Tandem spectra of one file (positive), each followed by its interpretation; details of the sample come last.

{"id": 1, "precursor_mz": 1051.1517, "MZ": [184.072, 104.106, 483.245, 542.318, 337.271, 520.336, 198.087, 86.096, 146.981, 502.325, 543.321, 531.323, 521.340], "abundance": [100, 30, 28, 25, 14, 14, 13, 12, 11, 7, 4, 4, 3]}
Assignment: Small ions: 104.106 C5H14NO+, 86.096 C5H12N+. Commonly read as 104.106 (choline), though other structures fit. Formula: undetermined. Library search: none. The spectrum may be mixed. It comes off at 2.4 min. Energy setting: 27.

{"id": 2, "precursor_mz": 532.2998, "MZ": [184.072, 104.106], "abundance": [100, 5], "annotation": ["", "C5H14NO+"]}
Assignment: Tentative composition C24H48NNaO8P+. Another ion of the same compound would help confirm this. It comes off at 1.6 min. Energy setting: 27.

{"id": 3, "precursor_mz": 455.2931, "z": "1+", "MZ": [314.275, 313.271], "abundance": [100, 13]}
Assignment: Tentative composition C21H45NO7P+. What was isolated is the M+1 isotope of that ion. It comes off at 3.0 min. Energy setting: 27.

{"id": 4, "precursor_mz": 564.3024, "z": "1+", "MZ": [146.981, 505.229, 381.237, 184.072, 335.256, 86.096, 564.303, 359.255, 89.107, 104.106, 148.848, 148.838, 129.054, 95.085], "abundance": [100, 93, 58, 28, 24, 20, 16, 14, 8, 7, 6, 4, 3, 3], "annotation": ["C2H5NaO4P+", "C25H39NaO7P+ (C3H9N lost)", "", "", "", "C5H12N+", "C28H48NNaO7P+ (precursor)", "", "", "C5H14NO+", "", "", "", ""]}
Assignment: Probably LPC 20:5, C28H48NO7P, as [M+Na]+. It comes off at 1.7 min. Energy setting: 27.

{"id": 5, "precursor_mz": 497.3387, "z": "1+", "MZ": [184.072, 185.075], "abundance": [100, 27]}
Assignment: Tentative composition C24H51NO7P+. What was isolated is the M+1 isotope of that ion. It comes off at 3.0 min. Energy setting: 27.

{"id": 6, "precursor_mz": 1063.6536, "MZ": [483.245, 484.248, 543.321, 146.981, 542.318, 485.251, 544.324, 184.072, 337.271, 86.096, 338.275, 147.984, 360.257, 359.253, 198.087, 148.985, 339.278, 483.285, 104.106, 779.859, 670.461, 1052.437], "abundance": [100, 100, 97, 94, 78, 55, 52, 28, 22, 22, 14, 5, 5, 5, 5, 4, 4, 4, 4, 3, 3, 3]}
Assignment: Tentative composition C52H100N2NaO14P2+. What was isolated is the M+2 isotope of that ion. It comes off at 2.2 min. Energy setting: 27.

{"id": 7, "precursor_mz": 560.3287, "z": "1+", "MZ": [377.263, 501.255, 146.981, 86.096, 560.327, 104.106, 184.072, 321.238], "abundance": [100, 96, 20, 12, 10, 6, 5, 4], "annotation": ["", "C23H43NaO8P+ (C3H9N lost)", "C2H5NaO4P+", "C5H12N+", "C26H52NNaO8P+ (precursor)", "C5H14NO+", "", ""]}
Assignment: Likely formula C26H52NO8P ([M+Na]+, ion C26H52NNaO8P+). It comes off at 1.5 min. Energy setting: 27.

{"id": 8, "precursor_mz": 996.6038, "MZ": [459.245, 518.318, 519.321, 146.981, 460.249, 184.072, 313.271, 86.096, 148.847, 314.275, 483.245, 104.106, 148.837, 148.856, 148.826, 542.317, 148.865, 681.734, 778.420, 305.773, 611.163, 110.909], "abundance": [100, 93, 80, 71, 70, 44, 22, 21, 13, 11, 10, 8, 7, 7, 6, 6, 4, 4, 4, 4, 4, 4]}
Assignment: Small ions: 104.106 C5H14NO+, 86.096 C5H12N+. Formula: undetermined. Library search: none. It comes off at 3.0 min. Energy setting: 27.

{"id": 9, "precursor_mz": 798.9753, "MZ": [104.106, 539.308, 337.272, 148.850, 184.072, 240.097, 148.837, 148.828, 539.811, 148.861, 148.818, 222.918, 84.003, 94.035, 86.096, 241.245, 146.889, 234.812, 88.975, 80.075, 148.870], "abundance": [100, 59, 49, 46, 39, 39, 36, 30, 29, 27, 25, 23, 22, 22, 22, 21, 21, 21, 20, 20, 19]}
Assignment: Small ions: 104.106 C5H14NO+, 86.096 C5H12N+. Commonly read as 104.106 (choline), though other structures fit. Formula: undetermined. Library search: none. It comes off at 2.3 min. Energy setting: 27.

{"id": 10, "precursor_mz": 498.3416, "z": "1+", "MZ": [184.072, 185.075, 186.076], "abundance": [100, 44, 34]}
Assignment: Tentative composition C24H51NO7P+. What was isolated is the M+2 isotope of that ion. It comes off at 3.0 min. Energy setting: 27.

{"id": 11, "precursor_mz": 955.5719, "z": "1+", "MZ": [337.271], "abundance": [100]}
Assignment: Tentative composition C46H89N2O14P2+. It comes off at 2.4 min. Energy setting: 27.

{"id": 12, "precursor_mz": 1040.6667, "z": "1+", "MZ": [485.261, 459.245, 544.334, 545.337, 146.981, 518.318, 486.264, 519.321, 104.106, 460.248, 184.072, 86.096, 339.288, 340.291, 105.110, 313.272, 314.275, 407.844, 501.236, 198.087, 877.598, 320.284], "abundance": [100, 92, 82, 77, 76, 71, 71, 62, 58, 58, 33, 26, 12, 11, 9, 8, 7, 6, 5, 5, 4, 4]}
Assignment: Small ions: 104.106 C5H14NO+, 86.096 C5H12N+. Commonly read as 104.106 (choline), though other structures fit. Formula: undetermined. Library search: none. It comes off at 3.2 min. Energy setting: 27.

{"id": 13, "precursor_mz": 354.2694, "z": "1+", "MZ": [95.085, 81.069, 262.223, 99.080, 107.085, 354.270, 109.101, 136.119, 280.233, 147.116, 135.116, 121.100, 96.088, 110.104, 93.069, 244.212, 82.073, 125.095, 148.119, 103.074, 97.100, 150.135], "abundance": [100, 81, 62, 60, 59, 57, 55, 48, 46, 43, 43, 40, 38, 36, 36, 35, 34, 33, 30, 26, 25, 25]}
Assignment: Composition C21H37O4+; not identified further. What was isolated is the M+1 isotope of that ion. It comes off at 2.0 min. Energy setting: 27.

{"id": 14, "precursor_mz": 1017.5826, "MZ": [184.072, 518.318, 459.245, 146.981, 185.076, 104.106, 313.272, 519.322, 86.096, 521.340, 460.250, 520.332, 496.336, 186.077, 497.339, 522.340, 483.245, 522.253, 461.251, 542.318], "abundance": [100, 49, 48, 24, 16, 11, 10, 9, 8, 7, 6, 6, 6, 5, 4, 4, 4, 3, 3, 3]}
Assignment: Small ions: 104.106 C5H14NO+, 86.096 C5H12N+. Formula: undetermined. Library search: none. The spectrum may be mixed. It comes off at 3.0 min. Energy setting: 27.

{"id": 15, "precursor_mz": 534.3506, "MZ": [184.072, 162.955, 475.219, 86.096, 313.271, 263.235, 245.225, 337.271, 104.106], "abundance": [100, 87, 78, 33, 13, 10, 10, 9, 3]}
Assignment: Tentatively the lipid LPC 19:2 (C27H52NO7P, [M+H]+). The spectrum may be mixed. It comes off at 3.0 min. Energy setting: 27.

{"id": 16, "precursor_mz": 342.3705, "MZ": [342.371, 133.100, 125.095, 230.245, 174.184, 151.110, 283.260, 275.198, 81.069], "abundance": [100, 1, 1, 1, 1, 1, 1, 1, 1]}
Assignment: Composition C22H48NO+; not identified further. It comes off at 3.2 min. Energy setting: 27.

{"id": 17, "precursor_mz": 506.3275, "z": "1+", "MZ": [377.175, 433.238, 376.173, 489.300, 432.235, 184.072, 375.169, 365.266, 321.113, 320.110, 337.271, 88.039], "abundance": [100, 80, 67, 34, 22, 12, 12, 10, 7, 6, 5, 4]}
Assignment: Mass differences fit NH3 to 489.300. Ranked ion formulas (unconfirmed): C25H48NO9+ (score 0.25, explains 80%). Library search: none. It comes off at 2.5 min. Energy setting: 27.

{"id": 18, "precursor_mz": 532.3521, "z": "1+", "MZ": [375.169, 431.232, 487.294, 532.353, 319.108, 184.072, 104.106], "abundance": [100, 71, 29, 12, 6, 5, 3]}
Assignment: Mass differences fit C2H7N to 487.294. Ranked ion formulas (unconfirmed): C31H51NO4P+ (score 0.68, explains 80%). The first would be C31H50NO4P as [M+H]+. If C31H51NO4P+: fragment formulas: 487.294 C29H44O4P+, 431.232 C25H36O4P+, 375.169 C21H28O4P+, 319.108 C17H20O4P+, 184.072 C5H15NO4P+. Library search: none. It comes off at 2.8 min. Energy setting: 27.

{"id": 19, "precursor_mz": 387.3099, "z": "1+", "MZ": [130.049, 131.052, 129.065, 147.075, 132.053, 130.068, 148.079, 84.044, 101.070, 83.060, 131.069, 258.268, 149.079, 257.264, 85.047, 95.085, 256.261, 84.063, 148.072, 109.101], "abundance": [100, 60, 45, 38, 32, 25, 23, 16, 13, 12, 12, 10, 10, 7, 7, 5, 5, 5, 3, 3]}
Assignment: Mass differences fit C5H7NO3 to 258.268. Small ions: 101.070 C4H9N2O+, 84.044 C4H6NO+, 83.060 C4H7N2+. Commonly read as 84.044 (glutamate or glutamine fragment), though other structures fit. Formula: undetermined. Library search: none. It comes off at 3.2 min. Energy setting: 27.

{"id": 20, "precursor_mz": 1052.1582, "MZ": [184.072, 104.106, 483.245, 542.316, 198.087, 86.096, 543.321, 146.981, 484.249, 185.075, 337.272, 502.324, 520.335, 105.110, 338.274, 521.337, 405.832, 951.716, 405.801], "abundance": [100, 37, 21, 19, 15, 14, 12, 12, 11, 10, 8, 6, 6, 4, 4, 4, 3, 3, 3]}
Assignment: Small ions: 104.106 C5H14NO+, 86.096 C5H12N+. Commonly read as 104.106 (choline), though other structures fit. Formula: undetermined. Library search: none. The spectrum may be mixed. It comes off at 2.3 min. Energy setting: 27.

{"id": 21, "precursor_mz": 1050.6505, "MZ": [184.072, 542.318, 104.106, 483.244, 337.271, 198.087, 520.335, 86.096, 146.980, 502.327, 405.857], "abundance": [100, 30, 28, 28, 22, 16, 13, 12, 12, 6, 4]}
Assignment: Small ions: 104.106 C5H14NO+, 86.096 C5H12N+. Commonly read as 104.106 (choline), though other structures fit. Formula: undetermined. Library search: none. It comes off at 2.3 min. Energy setting: 27.

{"id": 22, "precursor_mz": 325.2350, "z": "1+", "MZ": [293.209, 307.225, 125.095, 275.198, 99.080, 97.101], "abundance": [100, 9, 6, 5, 4, 4], "annotation": ["C18H29O3+ (CH4O lost)", "C19H31O3+ (H2O lost)", "C8H13O+", "C18H27O2+ (CH6O2 lost)", "C6H11O+", ""]}
Assignment: Tentatively the lipid FA 18:3;O2 methyl ester (C19H32O4, [M+H]+). It comes off at 2.1 min. Energy setting: 27.

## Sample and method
Sample origin: Helicoverpa armigera
Instrument: Thermo Fusion Tribrid Orbitrap
Study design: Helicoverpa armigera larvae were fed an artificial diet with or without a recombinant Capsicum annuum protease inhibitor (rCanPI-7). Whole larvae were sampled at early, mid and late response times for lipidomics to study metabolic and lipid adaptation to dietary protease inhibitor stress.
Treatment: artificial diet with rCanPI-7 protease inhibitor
Method: positive mode
Medium: artificial diet
Material: whole larvae
Time: late response (48 h)
Project: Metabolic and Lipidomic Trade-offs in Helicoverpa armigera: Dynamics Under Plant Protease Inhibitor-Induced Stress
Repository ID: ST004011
